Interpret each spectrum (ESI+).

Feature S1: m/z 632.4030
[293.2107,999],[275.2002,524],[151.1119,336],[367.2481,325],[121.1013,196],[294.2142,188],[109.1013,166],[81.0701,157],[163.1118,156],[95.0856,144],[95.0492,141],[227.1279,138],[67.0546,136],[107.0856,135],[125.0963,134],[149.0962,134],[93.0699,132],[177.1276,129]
Fragments with one fitting formula: 163.1118 C11H15O+, 151.1119 C10H15O+, 149.0962 C10H13O+, 125.0963 C8H13O+, 121.1013 C9H13+, 109.1013 C8H13+, 107.0856 C8H11+, 95.0856 C7H11+, 93.0699 C7H9+, 81.0701 C6H9+, 67.0546 C5H7+. Formula: undetermined. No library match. RT = 4.8 min

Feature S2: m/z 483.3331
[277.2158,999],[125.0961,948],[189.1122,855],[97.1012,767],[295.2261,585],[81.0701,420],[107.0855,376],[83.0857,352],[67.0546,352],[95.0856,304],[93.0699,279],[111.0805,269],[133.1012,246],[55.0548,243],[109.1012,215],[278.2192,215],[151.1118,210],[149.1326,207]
Fragments with one fitting formula: 149.1326 C11H17+, 133.1012 C10H13+, 109.1012 C8H13+, 107.0855 C8H11+, 97.1012 C7H13+, 95.0856 C7H11+, 93.0699 C7H9+, 83.0857 C6H11+, 81.0701 C6H9+, 67.0546 C5H7+, 55.0548 C4H7+. Ranked ion formulas (unconfirmed): C27H47O7+, score 0.33. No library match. RT = 4.8 min

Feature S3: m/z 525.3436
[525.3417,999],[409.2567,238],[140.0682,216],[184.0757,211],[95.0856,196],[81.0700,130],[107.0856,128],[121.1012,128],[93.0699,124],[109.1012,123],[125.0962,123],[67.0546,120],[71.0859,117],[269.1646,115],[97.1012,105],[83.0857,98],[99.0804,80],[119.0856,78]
Fragments with one fitting formula: 125.0962 C8H13O+, 121.1012 C9H13+, 119.0856 C9H11+, 109.1012 C8H13+, 107.0856 C8H11+, 97.1012 C7H13+, 95.0856 C7H11+, 93.0699 C7H9+, 83.0857 C6H11+, 81.0700 C6H9+, 71.0859 C5H11+, 67.0546 C5H7+. Formula: undetermined. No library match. RT = 4.9 min

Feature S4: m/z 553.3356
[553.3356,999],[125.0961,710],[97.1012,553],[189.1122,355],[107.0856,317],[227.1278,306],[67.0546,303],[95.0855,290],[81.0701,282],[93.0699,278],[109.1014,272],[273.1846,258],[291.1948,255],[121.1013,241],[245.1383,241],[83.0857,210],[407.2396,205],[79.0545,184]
Ranked ion formulas (unconfirmed): C30H49O9+, score 0.56. Assuming C30H49O9+: fragments: 291.1948 C18H27O3+, 273.1846 C18H25O2+, 245.1383 C12H21O5+, 227.1278 C12H19O4+, 189.1122 C9H17O4+, 125.0961 C8H13O+, 121.1013 C9H13+, 109.1014 C8H13+, 107.0856 C8H11+, 97.1012 C7H13+, 95.0855 C7H11+, 93.0699 C7H9+, 83.0857 C6H11+, 81.0701 C6H9+, 79.0545 C6H7+, 67.0546 C5H7+. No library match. RT = 4.9 min

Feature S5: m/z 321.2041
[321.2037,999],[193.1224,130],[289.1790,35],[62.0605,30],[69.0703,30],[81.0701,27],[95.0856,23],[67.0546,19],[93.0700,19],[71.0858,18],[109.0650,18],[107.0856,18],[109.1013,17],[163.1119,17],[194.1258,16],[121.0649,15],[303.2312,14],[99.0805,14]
Neutral losses: CH4O to 289.1790. Fragments with one fitting formula: 121.0649 C8H9O+, 109.1013 C8H13+, 109.0650 C7H9O+, 107.0856 C8H11+, 99.0805 C6H11O+, 95.0856 C7H11+, 93.0700 C7H9+, 81.0701 C6H9+, 71.0858 C5H11+, 69.0703 C5H9+, 67.0546 C5H7+, 62.0605 C2H8NO+. Formula: undetermined. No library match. RT = 4.9 min

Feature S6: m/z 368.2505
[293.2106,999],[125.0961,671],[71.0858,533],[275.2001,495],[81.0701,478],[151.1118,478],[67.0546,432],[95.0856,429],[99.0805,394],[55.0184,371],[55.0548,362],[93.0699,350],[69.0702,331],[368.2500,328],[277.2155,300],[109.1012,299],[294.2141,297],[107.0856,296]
Fragments with one fitting formula: 151.1118 C10H15O+, 109.1012 C8H13+, 107.0856 C8H11+, 95.0856 C7H11+, 93.0699 C7H9+, 81.0701 C6H9+, 71.0858 C5H11+, 69.0702 C5H9+, 67.0546 C5H7+, 55.0548 C4H7+, 55.0184 C3H3O+. Formula: undetermined. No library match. RT = 4.9 min

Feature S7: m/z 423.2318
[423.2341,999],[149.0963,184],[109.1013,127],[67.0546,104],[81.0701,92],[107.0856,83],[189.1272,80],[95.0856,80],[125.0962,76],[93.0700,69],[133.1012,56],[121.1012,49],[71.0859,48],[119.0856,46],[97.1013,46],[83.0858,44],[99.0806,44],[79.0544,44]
Fragments with one fitting formula: 149.0963 C10H13O+, 133.1012 C10H13+, 125.0962 C8H13O+, 121.1012 C9H13+, 119.0856 C9H11+, 109.1013 C8H13+, 107.0856 C8H11+, 99.0806 C6H11O+, 97.1013 C7H13+, 95.0856 C7H11+, 93.0700 C7H9+, 83.0858 C6H11+, 81.0701 C6H9+, 79.0544 C6H7+, 71.0859 C5H11+, 67.0546 C5H7+. Formula: undetermined. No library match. RT = 4.9 min

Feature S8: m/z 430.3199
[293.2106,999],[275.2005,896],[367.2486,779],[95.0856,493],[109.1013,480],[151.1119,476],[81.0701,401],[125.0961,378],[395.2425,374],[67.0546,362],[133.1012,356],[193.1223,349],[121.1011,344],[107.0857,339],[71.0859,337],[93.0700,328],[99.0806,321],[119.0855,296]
Fragments with one fitting formula: 151.1119 C10H15O+, 133.1012 C10H13+, 121.1011 C9H13+, 119.0855 C9H11+, 109.1013 C8H13+, 107.0857 C8H11+, 99.0806 C6H11O+, 95.0856 C7H11+, 93.0700 C7H9+, 81.0701 C6H9+, 71.0859 C5H11+, 67.0546 C5H7+. Formula: undetermined. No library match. RT = 4.9 min

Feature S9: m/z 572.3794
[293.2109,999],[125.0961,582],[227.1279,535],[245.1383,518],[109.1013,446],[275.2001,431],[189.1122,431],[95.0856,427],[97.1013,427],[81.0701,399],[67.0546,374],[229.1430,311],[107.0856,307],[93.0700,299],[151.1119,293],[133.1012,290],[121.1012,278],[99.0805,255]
C30H54NO9+; most likely C30H50O9 as [M+NH4]+. No structure assigned. RT = 4.9 min.
Annotated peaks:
67.0546 = C5H7+
81.0701 = C6H9+
93.0700 = C7H9+
95.0856 = C7H11+
97.1013 = C7H13+
99.0805 = C6H11O+
107.0856 = C8H11+
109.1013 = C8H13+
121.1012 = C9H13+
125.0961 = C8H13O+
133.1012 = C10H13+
151.1119 = C10H15O+
189.1122 = C9H17O4+
227.1279 = C12H19O4+
229.1430 = C12H21O4+
245.1383 = C12H21O5+
275.2001 = C18H27O2+
293.2109 = C18H29O3+

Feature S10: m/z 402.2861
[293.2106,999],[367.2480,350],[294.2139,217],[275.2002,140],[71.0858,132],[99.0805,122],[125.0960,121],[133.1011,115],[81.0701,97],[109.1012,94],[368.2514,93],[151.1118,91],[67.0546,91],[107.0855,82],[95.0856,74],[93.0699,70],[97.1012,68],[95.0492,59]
Tentatively the lipid MG 18:3;O2 (C21H36O6, [M+NH4]+). RT = 4.9 min.
Annotated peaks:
67.0546 = C5H7+
71.0858 = C5H11+
81.0701 = C6H9+
93.0699 = C7H9+
95.0492 = C6H7O+
95.0856 = C7H11+
97.1012 = C7H13+
99.0805 = C6H11O+
107.0855 = C8H11+
109.1012 = C8H13+
125.0960 = C8H13O+
133.1011 = C10H13+
151.1118 = C10H15O+
275.2002 = C18H27O2+
293.2106 = C18H29O3+
367.2480 = C21H35O5+ (loss of H2O + NH3)

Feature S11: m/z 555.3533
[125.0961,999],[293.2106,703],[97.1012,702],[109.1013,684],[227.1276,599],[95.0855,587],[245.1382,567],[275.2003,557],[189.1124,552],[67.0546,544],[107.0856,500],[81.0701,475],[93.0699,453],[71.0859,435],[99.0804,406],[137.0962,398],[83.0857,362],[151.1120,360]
Tentative composition C30H51O9+. RT = 4.8 min.
Annotated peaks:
67.0546 = C5H7+
71.0859 = C5H11+
81.0701 = C6H9+
83.0857 = C6H11+
93.0699 = C7H9+
95.0855 = C7H11+
97.1012 = C7H13+
99.0804 = C6H11O+
107.0856 = C8H11+
109.1013 = C8H13+
125.0961 = C8H13O+
137.0962 = C9H13O+
151.1120 = C10H15O+
189.1124 = C9H17O4+
227.1276 = C12H19O4+
245.1382 = C12H21O5+
275.2003 = C18H27O2+
293.2106 = C18H29O3+

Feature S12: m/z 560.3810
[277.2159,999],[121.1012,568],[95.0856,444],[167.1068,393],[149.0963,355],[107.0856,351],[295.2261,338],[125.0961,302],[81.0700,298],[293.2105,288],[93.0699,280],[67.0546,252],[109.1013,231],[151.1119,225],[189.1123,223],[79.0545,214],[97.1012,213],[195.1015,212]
Fragments with one fitting formula: 151.1119 C10H15O+, 149.0963 C10H13O+, 125.0961 C8H13O+, 121.1012 C9H13+, 109.1013 C8H13+, 107.0856 C8H11+, 97.1012 C7H13+, 95.0856 C7H11+, 93.0699 C7H9+, 81.0700 C6H9+, 79.0545 C6H7+, 67.0546 C5H7+. Ranked ion formulas (unconfirmed): C29H54NO9+, score 0.24. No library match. RT = 4.8 min

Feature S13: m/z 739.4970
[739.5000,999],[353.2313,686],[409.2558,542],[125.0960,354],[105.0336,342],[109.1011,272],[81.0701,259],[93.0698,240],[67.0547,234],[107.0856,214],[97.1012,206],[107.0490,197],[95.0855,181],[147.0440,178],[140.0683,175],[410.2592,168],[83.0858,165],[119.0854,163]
Fragments with one fitting formula: 119.0854 C9H11+, 109.1011 C8H13+, 107.0856 C8H11+, 97.1012 C7H13+, 95.0855 C7H11+, 93.0698 C7H9+, 83.0858 C6H11+, 81.0701 C6H9+, 67.0547 C5H7+. Formula: undetermined. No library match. RT = 4.9 min

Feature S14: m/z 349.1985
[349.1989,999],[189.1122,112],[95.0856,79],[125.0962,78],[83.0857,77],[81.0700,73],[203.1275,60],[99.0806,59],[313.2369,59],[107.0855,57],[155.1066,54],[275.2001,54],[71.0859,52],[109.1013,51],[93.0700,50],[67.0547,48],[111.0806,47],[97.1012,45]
Tentative composition C20H29O5+. The call may need more than this one scan. RT = 4.8 min.
Annotated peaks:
67.0547 = C5H7+
71.0859 = C5H11+
81.0700 = C6H9+
83.0857 = C6H11+
93.0700 = C7H9+
95.0856 = C7H11+
97.1012 = C7H13+
99.0806 = C6H11O+
107.0855 = C8H11+
109.1013 = C8H13+
111.0806 = C7H11O+
125.0962 = C8H13O+
155.1066 = C9H15O2+
189.1122 = C9H17O4+
203.1275 = C10H19O4+
275.2001 = C18H27O2+ (loss of C2H2O3)
349.1989 = precursor

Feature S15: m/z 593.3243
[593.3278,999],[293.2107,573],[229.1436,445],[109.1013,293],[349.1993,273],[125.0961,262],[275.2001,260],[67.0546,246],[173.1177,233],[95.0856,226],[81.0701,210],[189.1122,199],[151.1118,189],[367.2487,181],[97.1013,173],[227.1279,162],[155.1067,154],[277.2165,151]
Fragments with one fitting formula: 173.1177 C9H17O3+, 151.1118 C10H15O+, 125.0961 C8H13O+, 109.1013 C8H13+, 97.1013 C7H13+, 95.0856 C7H11+, 81.0701 C6H9+, 67.0546 C5H7+. Ranked ion formulas (unconfirmed): C32H50O8P+, score 0.35; C39H45O5+, score 0.21. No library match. RT = 4.9 min

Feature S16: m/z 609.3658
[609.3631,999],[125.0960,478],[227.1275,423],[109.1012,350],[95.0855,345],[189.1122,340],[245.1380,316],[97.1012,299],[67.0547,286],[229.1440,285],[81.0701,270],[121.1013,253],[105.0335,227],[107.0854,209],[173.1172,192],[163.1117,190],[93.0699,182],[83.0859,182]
Fragments with one fitting formula: 121.1013 C9H13+, 109.1012 C8H13+, 107.0854 C8H11+, 97.1012 C7H13+, 95.0855 C7H11+, 93.0699 C7H9+, 83.0859 C6H11+, 81.0701 C6H9+, 67.0547 C5H7+. Ranked ion formulas (unconfirmed): C33H53O10+, score 0.12. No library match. RT = 4.7 min

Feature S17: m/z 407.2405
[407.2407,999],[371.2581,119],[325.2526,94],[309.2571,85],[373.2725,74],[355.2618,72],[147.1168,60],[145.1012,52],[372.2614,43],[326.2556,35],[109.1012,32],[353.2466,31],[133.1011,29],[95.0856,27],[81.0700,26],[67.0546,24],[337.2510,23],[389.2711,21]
Fragments with one fitting formula: 147.1168 C11H15+, 145.1012 C11H13+, 133.1011 C10H13+, 109.1012 C8H13+, 95.0856 C7H11+, 81.0700 C6H9+, 67.0546 C5H7+. Formula: undetermined. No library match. RT = 4.8 min

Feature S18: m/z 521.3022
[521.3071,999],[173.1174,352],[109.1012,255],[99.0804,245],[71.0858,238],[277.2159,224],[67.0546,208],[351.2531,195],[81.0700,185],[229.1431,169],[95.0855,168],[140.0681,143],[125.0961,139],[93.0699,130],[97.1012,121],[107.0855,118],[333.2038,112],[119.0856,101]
Fragments with one fitting formula: 173.1174 C9H17O3+, 119.0856 C9H11+, 109.1012 C8H13+, 107.0855 C8H11+, 97.1012 C7H13+, 95.0855 C7H11+, 93.0699 C7H9+, 81.0700 C6H9+, 71.0858 C5H11+, 67.0546 C5H7+. Formula: undetermined. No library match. RT = 4.9 min

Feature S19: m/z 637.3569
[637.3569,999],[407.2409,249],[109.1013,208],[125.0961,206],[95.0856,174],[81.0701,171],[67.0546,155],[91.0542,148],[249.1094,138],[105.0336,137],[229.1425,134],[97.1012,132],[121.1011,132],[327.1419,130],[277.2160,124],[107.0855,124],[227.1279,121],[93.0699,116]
Ranked ion formulas (unconfirmed): C34H53O11+, score 0.53. Top candidate: [M+H]+ of C34H52O11. Assuming C34H53O11+: main product ions: 407.2409 C23H35O6+, 327.1419 C16H23O7+, 277.2160 C18H29O2+, 229.1425 C12H21O4+, 227.1279 C12H19O4+, 125.0961 C8H13O+, 121.1011 C9H13+, 109.1013 C8H13+, 107.0855 C8H11+, 105.0336 C7H5O+, 97.1012 C7H13+, 95.0856 C7H11+, 93.0699 C7H9+, 91.0542 C7H7+, 81.0701 C6H9+, 67.0546 C5H7+. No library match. RT = 4.8 min

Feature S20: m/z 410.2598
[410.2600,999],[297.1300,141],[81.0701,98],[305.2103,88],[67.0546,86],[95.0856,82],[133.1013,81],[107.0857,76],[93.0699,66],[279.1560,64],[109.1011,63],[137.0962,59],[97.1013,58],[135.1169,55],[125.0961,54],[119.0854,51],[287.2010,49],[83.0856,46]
Fragments with one fitting formula: 137.0962 C9H13O+, 135.1169 C10H15+, 133.1013 C10H13+, 125.0961 C8H13O+, 119.0854 C9H11+, 109.1011 C8H13+, 107.0857 C8H11+, 97.1013 C7H13+, 95.0856 C7H11+, 93.0699 C7H9+, 83.0856 C6H11+, 81.0701 C6H9+, 67.0546 C5H7+. Formula: undetermined. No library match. RT = 4.9 min

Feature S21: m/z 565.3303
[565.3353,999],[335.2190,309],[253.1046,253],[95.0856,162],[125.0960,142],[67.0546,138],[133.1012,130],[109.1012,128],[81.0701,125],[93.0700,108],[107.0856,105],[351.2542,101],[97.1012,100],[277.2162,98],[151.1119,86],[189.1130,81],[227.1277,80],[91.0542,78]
Fragments with one fitting formula: 151.1119 C10H15O+, 133.1012 C10H13+, 109.1012 C8H13+, 107.0856 C8H11+, 97.1012 C7H13+, 95.0856 C7H11+, 93.0700 C7H9+, 91.0542 C7H7+, 81.0701 C6H9+, 67.0546 C5H7+. Formula: undetermined. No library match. RT = 4.8 min

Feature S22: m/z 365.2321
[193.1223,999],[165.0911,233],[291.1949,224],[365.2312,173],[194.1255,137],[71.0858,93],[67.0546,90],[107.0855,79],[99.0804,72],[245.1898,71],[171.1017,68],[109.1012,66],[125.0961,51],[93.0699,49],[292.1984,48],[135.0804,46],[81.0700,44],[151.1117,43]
Tentative composition C21H33O5+. Another ion of the same compound would help confirm this. RT = 4.9 min.
Annotated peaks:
67.0546 = C5H7+
71.0858 = C5H11+
81.0700 = C6H9+
93.0699 = C7H9+
99.0804 = C6H11O+
107.0855 = C8H11+
109.1012 = C8H13+
125.0961 = C8H13O+
135.0804 = C9H11O+
151.1117 = C10H15O+
165.0911 = C10H13O2+
171.1017 = C9H15O3+
193.1223 = C12H17O2+
245.1898 = C17H25O+
291.1949 = C18H27O3+ (loss of C3H6O2)
365.2312 = precursor

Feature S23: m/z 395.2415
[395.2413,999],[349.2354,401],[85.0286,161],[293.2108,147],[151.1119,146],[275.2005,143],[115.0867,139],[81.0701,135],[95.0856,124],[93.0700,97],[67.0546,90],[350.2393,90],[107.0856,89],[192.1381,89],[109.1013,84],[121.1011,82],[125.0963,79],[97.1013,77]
Neutral losses: CH2O2 to 349.2354. Fragments with one fitting formula: 151.1119 C10H15O+, 125.0963 C8H13O+, 121.1011 C9H13+, 115.0867 C5H11N2O+, 109.1013 C8H13+, 107.0856 C8H11+, 97.1013 C7H13+, 95.0856 C7H11+, 93.0700 C7H9+, 85.0286 C4H5O2+, 81.0701 C6H9+, 67.0546 C5H7+. Formula: undetermined. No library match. RT = 4.9 min

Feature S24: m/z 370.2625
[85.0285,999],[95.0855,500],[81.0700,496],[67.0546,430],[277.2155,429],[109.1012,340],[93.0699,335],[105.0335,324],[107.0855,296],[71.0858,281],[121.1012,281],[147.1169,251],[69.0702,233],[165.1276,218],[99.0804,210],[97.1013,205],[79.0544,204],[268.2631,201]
Fragments with one fitting formula: 165.1276 C11H17O+, 147.1169 C11H15+, 121.1012 C9H13+, 109.1012 C8H13+, 107.0855 C8H11+, 97.1013 C7H13+, 95.0855 C7H11+, 93.0699 C7H9+, 85.0285 C4H5O2+, 81.0700 C6H9+, 79.0544 C6H7+, 71.0858 C5H11+, 69.0702 C5H9+, 67.0546 C5H7+. Formula: undetermined. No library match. RT = 4.8 min

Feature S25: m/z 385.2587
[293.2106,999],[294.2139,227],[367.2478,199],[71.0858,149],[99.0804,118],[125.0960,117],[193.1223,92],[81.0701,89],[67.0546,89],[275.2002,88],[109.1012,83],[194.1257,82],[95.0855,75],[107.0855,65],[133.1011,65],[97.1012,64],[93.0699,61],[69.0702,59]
Tentatively the lipid MG 18:3;O2 (C21H36O6, [M+H]+). RT = 4.9 min.
Annotated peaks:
67.0546 = C5H7+
69.0702 = C5H9+
71.0858 = C5H11+
81.0701 = C6H9+
93.0699 = C7H9+
95.0855 = C7H11+
97.1012 = C7H13+
99.0804 = C6H11O+
107.0855 = C8H11+
109.1012 = C8H13+
125.0960 = C8H13O+
133.1011 = C10H13+
193.1223 = C12H17O2+
275.2002 = C18H27O2+
293.2106 = C18H29O3+ (loss of C3H8O3)
367.2478 = C21H35O5+ (loss of H2O)

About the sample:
Organism or sample type: Mus musculus
Instrument: Q Exactive
Method: C18 UHPLC, Q Exactive, positive mode
Strain: C57BL/6N
Material: feces
Title: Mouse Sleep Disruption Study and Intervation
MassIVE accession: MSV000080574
